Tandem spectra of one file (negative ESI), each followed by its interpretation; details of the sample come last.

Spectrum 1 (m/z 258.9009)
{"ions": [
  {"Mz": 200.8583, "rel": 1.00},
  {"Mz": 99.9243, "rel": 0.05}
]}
Reads as inorganic or metal-containing ion. This scan alone may not settle the call. Eluted at 5.6 min. CE 21.5.

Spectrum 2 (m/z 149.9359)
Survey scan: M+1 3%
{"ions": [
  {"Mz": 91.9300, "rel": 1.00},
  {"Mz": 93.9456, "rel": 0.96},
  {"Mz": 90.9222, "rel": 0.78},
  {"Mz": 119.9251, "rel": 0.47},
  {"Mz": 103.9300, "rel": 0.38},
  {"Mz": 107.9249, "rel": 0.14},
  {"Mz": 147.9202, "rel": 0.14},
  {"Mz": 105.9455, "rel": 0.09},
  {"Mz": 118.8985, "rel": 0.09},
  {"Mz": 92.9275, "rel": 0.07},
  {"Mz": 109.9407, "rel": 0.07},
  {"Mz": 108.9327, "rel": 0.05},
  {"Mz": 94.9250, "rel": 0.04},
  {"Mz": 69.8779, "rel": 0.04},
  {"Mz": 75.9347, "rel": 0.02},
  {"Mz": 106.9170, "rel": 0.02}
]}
Reads as inorganic or metal-containing ion. Eluted at 5.6 min. CE 21.5.

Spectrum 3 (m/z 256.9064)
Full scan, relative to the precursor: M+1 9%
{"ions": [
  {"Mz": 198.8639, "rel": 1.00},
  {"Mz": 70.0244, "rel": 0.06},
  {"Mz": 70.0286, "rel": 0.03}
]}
Reads as inorganic or metal-containing ion. This scan alone may not settle the call. Eluted at 5.6 min. CE 21.5.

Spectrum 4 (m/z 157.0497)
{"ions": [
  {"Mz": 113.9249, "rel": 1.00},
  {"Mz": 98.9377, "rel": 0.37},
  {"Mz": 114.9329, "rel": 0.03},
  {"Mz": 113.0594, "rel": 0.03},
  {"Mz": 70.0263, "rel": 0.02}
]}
Reads as inorganic or metal-containing ion. The spectrum may be mixed. Eluted at 5.6 min. CE 21.5.

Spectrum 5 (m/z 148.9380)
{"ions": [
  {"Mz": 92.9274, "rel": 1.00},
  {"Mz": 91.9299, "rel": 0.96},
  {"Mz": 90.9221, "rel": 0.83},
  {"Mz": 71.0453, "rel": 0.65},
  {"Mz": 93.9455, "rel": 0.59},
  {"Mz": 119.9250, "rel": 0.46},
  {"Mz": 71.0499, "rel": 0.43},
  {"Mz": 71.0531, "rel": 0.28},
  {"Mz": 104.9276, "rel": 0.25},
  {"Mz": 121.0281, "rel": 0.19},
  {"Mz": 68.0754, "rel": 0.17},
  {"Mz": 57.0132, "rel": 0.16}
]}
Reads as inorganic or metal-containing ion. The spectrum may be mixed. Eluted at 5.6 min. CE 21.5.

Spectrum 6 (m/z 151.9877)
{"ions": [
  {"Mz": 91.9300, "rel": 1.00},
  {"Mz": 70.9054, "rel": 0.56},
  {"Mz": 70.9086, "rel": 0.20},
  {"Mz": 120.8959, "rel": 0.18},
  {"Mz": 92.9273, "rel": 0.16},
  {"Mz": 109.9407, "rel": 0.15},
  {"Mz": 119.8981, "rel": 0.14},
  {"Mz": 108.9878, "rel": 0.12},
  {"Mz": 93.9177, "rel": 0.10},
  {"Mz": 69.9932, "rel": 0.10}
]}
Reads as inorganic or metal-containing ion. Eluted at 5.6 min. CE 21.5.

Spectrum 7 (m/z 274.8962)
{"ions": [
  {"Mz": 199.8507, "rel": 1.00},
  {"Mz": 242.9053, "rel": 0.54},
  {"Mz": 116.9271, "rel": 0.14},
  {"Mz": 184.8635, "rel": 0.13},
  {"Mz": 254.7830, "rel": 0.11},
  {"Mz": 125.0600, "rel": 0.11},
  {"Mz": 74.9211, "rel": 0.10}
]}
Reads as inorganic or metal-containing ion. Eluted at 5.6 min. CE 21.5.

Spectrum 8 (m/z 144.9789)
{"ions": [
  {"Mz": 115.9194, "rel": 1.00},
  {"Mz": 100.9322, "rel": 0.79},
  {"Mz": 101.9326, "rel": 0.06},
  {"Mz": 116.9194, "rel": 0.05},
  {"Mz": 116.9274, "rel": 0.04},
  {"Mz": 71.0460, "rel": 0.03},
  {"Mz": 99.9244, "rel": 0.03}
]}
Reads as inorganic or metal-containing ion. The spectrum may be mixed. Eluted at 5.6 min. CE 21.5.

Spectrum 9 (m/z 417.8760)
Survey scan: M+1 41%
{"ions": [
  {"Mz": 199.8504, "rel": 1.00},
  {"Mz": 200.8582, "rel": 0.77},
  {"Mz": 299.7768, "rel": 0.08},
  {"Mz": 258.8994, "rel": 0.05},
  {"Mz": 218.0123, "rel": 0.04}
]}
Reads as inorganic or metal-containing ion. Eluted at 5.6 min. CE 21.5.

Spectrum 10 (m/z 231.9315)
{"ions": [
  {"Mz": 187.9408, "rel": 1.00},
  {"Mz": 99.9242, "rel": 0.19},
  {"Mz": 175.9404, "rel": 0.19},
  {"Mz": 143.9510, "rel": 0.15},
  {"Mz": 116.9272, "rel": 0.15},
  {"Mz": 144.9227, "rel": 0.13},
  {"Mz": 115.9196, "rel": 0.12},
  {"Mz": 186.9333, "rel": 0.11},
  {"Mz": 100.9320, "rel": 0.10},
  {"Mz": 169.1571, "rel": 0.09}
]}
Reads as inorganic or metal-containing ion. The spectrum may be mixed. Eluted at 5.6 min. CE 21.5.

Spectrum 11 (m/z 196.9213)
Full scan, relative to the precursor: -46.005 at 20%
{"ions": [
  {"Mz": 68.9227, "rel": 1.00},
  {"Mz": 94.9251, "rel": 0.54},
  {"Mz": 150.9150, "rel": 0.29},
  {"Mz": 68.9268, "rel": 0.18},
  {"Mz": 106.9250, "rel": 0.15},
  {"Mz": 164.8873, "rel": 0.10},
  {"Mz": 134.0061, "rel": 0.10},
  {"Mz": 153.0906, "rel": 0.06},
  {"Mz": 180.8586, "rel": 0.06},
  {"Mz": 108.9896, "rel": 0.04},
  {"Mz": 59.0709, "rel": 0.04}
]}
Reads as inorganic or metal-containing ion. Eluted at 5.6 min. CE 21.5.

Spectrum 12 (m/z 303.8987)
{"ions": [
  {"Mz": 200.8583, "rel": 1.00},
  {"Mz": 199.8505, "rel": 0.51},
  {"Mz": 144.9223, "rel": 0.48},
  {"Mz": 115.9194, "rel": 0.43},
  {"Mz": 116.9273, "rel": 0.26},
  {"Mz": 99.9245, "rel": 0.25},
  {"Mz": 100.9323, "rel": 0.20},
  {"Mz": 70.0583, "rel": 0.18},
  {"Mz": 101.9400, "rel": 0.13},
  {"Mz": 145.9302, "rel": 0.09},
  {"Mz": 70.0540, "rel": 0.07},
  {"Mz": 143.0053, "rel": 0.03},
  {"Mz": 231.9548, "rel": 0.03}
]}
Reads as inorganic or metal-containing ion. Eluted at 5.6 min. CE 21.5.

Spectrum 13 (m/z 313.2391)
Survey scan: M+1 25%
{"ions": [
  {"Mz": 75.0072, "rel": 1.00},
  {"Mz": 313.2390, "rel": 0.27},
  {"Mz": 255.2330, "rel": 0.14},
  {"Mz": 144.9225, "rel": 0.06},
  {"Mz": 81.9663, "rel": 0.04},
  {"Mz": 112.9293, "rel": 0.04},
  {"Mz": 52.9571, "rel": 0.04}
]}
Likely formula C18H34O4 ([M-H]-, ion C18H33O4-). Some main peaks are unassigned, so the spectrum may be mixed. Eluted at 5.6 min. CE 21.5.

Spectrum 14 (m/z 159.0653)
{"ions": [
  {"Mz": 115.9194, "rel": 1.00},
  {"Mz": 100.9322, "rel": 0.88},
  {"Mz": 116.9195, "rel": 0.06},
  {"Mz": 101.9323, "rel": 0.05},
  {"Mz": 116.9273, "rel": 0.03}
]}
Reads as inorganic or metal-containing ion. The spectrum may be mixed. Eluted at 5.6 min. CE 21.5.

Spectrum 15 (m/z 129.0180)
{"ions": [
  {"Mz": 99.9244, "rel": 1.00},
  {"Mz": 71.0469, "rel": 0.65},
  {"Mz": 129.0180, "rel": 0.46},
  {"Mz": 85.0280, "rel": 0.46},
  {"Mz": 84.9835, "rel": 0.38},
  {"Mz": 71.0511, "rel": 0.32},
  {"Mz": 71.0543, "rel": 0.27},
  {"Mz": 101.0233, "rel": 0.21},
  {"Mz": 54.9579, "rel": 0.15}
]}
Reads as inorganic or metal-containing ion. This scan alone may not settle the call. The spectrum may be mixed. Eluted at 5.6 min. CE 21.5.

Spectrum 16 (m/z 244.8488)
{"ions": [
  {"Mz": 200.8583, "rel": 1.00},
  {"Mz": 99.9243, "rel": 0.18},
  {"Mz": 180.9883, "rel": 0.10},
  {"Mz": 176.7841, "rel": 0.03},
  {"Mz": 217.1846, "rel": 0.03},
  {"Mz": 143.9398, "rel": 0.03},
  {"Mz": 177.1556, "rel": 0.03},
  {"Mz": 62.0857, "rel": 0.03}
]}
Reads as inorganic or metal-containing ion. This scan alone may not settle the call. Eluted at 5.7 min. CE 21.5.

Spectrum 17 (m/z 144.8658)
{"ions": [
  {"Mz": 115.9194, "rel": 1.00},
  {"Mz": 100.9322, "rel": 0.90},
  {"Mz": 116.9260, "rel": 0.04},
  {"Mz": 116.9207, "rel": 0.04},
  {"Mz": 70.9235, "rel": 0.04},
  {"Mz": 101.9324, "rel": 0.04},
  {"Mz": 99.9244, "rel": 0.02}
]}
Reads as inorganic or metal-containing ion. The spectrum may be mixed. Eluted at 5.7 min. CE 21.5.

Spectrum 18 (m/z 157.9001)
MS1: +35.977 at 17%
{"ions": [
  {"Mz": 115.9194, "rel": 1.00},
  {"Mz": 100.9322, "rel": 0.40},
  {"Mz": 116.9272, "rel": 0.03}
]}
Reads as inorganic or metal-containing ion. Eluted at 5.7 min. CE 21.5.

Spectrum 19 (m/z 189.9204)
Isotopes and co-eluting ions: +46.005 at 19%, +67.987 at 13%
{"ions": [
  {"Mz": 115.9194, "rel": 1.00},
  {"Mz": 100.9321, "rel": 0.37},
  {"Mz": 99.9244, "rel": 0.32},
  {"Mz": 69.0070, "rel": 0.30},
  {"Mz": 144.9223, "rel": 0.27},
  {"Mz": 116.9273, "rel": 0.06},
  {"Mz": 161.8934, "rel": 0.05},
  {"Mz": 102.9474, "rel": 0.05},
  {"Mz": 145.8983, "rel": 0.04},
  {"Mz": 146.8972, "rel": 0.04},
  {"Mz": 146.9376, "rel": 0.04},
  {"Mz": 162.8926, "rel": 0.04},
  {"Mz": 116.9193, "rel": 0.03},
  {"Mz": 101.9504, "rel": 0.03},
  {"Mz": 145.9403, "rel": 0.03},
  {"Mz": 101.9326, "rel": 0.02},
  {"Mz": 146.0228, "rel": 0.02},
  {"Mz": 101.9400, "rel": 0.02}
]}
Reads as inorganic or metal-containing ion. Eluted at 5.7 min. CE 21.5.

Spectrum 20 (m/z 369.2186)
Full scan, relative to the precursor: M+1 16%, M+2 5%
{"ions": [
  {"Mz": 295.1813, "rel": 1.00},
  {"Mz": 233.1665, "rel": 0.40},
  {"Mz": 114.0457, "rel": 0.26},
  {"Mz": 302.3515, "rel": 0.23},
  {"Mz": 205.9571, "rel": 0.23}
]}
Tentative composition C22H29N2O3-. This scan alone may not settle the call. Eluted at 5.7 min. CE 21.5.
Fragment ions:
  295.1813 = C19H23N2O- (loss of C3H6O2)
  233.1665 = C14H21N2O- (loss of C8H8O2)

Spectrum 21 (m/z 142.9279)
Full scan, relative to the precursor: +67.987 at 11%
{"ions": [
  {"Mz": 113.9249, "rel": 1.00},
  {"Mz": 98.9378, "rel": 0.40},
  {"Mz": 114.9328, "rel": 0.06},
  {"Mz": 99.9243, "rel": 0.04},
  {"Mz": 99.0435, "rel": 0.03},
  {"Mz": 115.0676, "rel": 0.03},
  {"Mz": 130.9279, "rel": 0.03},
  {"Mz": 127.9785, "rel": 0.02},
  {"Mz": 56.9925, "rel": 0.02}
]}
Reads as inorganic or metal-containing ion. Eluted at 5.7 min. CE 21.5.

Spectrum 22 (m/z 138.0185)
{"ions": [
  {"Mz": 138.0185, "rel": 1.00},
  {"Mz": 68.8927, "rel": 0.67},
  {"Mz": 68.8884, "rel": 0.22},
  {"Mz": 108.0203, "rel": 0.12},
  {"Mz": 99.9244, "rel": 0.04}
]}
Reads as inorganic or metal-containing ion. Eluted at 5.7 min. CE 21.5.

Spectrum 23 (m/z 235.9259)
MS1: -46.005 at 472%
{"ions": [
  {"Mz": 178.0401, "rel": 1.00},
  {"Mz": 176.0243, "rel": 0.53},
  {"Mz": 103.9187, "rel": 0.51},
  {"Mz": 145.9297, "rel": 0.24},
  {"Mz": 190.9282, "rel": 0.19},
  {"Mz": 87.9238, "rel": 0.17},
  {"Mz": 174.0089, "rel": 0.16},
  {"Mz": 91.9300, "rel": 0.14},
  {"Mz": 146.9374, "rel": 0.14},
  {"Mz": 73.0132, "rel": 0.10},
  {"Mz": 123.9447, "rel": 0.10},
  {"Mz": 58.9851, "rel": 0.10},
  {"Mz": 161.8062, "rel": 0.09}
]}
Reads as inorganic or metal-containing ion. Eluted at 5.7 min. CE 21.5.

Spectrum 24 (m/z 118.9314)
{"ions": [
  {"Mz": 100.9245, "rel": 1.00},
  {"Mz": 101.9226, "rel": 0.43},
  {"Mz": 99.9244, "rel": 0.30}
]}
Reads as inorganic or metal-containing ion. The spectrum may be mixed. Eluted at 5.7 min. CE 21.5.

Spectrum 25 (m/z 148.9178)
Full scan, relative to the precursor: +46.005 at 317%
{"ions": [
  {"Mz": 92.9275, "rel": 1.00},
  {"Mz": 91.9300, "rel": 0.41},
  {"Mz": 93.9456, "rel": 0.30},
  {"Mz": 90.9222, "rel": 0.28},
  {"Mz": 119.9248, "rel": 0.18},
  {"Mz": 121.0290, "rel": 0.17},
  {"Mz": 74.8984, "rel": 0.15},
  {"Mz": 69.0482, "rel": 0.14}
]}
Reads as inorganic or metal-containing ion. Eluted at 5.8 min. CE 21.5.

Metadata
Organism: Solanum lycopersicum
Acquired on: Thermo Q Exactive Plus Orbitrap
Preparation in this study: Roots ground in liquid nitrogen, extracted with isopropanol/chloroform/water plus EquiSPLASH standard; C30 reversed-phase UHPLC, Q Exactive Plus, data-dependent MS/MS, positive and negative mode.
Run details: material: roots; extract: isopropanol/chloroform/methanol lipid extraction; strain: Moneymaker; treatment: control (no waterlogging); method: C30 reversed phase, negative mode
Project: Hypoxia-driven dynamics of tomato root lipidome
